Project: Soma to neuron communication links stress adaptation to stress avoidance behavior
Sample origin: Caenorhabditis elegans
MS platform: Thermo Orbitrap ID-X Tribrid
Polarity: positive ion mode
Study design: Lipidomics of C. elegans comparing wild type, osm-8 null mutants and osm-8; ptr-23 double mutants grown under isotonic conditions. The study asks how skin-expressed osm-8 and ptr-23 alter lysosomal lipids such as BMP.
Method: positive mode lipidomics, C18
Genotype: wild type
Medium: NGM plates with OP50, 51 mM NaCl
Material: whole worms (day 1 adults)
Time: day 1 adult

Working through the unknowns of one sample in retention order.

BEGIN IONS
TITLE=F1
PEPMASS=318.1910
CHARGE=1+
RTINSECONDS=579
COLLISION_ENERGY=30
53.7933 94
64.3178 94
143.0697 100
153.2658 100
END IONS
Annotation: The ion is C15H28NO6+. This scan alone may not settle the call. Much of the strong signal is not assigned to this ion.

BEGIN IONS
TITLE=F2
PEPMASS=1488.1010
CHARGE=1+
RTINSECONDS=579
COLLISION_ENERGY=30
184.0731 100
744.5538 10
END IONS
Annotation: Tentative composition C82H157N2O16P2+.
Peak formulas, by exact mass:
- 184.0731 C5H15NO4P+

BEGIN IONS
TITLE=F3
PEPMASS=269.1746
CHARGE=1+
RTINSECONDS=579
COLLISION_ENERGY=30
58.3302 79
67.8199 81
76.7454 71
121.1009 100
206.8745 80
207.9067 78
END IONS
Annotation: Tentative composition C15H25O4+. This scan alone may not settle the call. Much of the strong signal is not assigned to this ion. The spectrum may be mixed.

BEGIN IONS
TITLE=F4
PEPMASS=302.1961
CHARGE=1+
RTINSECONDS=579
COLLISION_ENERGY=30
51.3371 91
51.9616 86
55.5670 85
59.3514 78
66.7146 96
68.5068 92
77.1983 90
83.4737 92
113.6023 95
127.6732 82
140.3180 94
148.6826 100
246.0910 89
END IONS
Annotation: Tentative composition C15H28NO5+. This scan alone may not settle the call. Much of the strong signal is not assigned to this ion.

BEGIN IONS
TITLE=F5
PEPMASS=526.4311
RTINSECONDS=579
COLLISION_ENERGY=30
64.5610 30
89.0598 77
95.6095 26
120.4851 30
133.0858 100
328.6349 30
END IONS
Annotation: Likely formula C27H56O8 ([M+NH4]+, ion C27H60NO8+). Likely class: Organooxygen compounds. This scan alone may not settle the call. Confidence 0.86.
Ranked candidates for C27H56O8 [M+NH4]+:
- 22% CCCCCCCCCCCCCOCCOCCOCCOCCOCCOCCOCCO
- 6% CC(C)CCCCCCCCCCOCCOCCOCCOCCOCCOCCOCCO
- 3% CCCCCCCCCCCC(C)OCCOCCOCCOCCOCCOCCOCCO (in silico)
- 69% other

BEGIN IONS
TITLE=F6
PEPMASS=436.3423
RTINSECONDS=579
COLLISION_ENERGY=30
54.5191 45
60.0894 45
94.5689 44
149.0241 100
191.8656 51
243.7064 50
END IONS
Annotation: The ion is C26H46NO4+. This scan alone may not settle the call. Much of the strong signal is not assigned to this ion.

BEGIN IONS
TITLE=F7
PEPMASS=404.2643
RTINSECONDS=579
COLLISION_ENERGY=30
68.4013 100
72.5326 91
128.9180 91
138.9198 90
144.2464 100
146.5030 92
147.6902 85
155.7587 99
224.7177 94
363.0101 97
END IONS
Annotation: Tentative composition C20H38NO7+. This scan alone may not settle the call. Much of the strong signal is not assigned to this ion.

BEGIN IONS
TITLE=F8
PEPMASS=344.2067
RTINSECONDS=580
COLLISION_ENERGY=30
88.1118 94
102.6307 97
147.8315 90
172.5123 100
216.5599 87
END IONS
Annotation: Tentative composition C17H30NO6+. Another ion of the same compound would help confirm this. Much of the strong signal is not assigned to this ion.

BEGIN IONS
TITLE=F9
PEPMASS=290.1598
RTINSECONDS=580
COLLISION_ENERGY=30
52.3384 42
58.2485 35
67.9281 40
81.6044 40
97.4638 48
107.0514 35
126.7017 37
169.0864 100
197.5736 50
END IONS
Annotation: The ion is C13H24NO6+. This scan alone may not settle the call. Much of the strong signal is not assigned to this ion.

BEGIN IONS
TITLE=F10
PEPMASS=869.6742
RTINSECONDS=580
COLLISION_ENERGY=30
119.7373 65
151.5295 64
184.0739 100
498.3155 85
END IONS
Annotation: Tentative composition C49H94N2O8P+. This scan alone may not settle the call.

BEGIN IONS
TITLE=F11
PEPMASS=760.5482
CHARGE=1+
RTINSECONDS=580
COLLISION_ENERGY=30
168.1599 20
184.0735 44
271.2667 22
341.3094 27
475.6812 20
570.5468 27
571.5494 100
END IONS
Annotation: Tentative composition C41H79NO9P+. The spectrum may be mixed.

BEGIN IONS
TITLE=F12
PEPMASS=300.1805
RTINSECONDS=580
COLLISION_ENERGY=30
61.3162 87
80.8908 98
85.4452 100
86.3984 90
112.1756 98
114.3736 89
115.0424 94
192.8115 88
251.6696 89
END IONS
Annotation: Tentative composition C15H26NO5+. Another ion of the same compound would help confirm this. Much of the strong signal is not assigned to this ion.

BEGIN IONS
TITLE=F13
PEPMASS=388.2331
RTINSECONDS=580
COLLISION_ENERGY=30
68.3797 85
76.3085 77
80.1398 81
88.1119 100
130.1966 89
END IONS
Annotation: Tentative composition C19H34NO7+. Another ion of the same compound would help confirm this. Much of the strong signal is not assigned to this ion. The spectrum may be mixed.

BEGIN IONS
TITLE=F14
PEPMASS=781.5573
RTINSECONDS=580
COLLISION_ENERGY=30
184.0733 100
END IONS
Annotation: [M+H]+ of PC 36:5, C44H78NO8P. The selected precursor is its M+1 isotope peak. Confidence 0.90.

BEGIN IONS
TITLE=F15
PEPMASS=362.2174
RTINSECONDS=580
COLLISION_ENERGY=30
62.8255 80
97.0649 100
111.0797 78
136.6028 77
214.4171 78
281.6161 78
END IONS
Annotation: The ion is C17H32NO7+. This scan alone may not settle the call. Much of the strong signal is not assigned to this ion.

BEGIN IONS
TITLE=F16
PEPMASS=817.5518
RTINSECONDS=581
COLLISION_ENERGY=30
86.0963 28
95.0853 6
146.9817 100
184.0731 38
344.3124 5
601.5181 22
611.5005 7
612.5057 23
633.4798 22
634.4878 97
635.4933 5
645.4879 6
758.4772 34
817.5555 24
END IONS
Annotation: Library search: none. Formula: undetermined. Losses from the precursor: C3H9N to 758.4772. Small ions: 95.0853 C7H11+, 86.0963 C5H12N+.

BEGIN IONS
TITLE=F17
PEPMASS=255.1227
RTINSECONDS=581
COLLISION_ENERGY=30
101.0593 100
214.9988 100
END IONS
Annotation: Tentative composition C13H19O5+. Another ion of the same compound would help confirm this. Confidence 0.73. The spectrum may be mixed.
Peak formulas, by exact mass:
- 101.0593 C5H9O2+

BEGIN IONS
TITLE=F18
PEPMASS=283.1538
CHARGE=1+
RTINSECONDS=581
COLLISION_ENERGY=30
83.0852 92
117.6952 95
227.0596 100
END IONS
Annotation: Tentative composition C15H23O5+. This scan alone may not settle the call. Much of the strong signal is not assigned to this ion.

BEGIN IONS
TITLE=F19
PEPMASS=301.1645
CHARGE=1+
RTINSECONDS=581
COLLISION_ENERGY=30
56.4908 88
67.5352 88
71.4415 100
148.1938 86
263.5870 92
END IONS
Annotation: Tentative composition C15H25O6+. Another ion of the same compound would help confirm this. Much of the strong signal is not assigned to this ion.

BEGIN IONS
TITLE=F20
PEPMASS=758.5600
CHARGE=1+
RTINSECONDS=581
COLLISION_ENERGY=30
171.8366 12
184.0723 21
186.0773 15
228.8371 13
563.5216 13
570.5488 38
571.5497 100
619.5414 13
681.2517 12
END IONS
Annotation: Tentative composition C42H79NO8P+. The selected precursor is its M+2 isotope peak.

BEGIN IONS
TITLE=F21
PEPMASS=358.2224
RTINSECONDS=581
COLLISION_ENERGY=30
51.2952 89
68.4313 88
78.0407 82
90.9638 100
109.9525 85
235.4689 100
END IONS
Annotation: Tentative composition C18H32NO6+. Another ion of the same compound would help confirm this. Much of the strong signal is not assigned to this ion. The spectrum may be mixed.

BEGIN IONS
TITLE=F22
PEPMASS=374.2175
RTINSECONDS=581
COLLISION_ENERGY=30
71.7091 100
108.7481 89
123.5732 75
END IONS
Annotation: Tentative composition C18H32NO7+. This scan alone may not settle the call. Much of the strong signal is not assigned to this ion. The spectrum may be mixed.

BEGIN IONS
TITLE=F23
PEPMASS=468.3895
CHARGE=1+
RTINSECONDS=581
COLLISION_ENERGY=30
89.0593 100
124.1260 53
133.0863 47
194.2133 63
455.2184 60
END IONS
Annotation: Tentative composition C24H54NO7+. This scan alone may not settle the call.

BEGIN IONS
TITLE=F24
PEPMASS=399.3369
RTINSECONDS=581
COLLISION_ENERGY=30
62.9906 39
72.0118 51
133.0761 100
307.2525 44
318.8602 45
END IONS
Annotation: Tentative composition C26H43N2O+. This scan alone may not settle the call. Much of the strong signal is not assigned to this ion.

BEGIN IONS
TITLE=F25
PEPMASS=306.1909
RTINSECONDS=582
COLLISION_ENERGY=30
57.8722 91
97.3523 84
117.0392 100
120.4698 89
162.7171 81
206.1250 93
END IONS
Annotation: The ion is C14H28NO6+. Another ion of the same compound would help confirm this. Much of the strong signal is not assigned to this ion.

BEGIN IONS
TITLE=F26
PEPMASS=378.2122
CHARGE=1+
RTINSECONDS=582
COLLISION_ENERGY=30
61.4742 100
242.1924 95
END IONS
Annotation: The ion is C17H32NO8+. This scan alone may not settle the call. Much of the strong signal is not assigned to this ion.

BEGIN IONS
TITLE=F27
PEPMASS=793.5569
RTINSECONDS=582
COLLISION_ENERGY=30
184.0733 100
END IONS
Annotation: [M+H]+ of C45H78NO8P; a weak lead is PE-NMe2(20:5(5Z,8Z,11Z,14Z,17Z)/18:1(11Z)), CCC=CCC=CCC=CCC=CCC=CCCCC(=O)OCC(COP(=O)(O)OCCN(C)C)OC(=O)CCCCCCCCCC=CCCCCCC or something close to it. The selected precursor is its M+1 isotope peak. Confidence 0.52.

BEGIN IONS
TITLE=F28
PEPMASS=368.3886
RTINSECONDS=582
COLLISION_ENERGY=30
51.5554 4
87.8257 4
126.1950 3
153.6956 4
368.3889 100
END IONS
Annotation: The ion is C24H50NO+. This scan alone may not settle the call.

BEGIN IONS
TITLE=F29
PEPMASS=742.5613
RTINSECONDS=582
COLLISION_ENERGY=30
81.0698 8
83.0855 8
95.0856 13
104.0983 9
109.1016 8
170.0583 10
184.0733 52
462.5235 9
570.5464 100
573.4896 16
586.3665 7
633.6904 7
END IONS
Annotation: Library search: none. Formula: undetermined. Small ions: 95.0856 C7H11+, 83.0855 C6H11+, 81.0698 C6H9+.
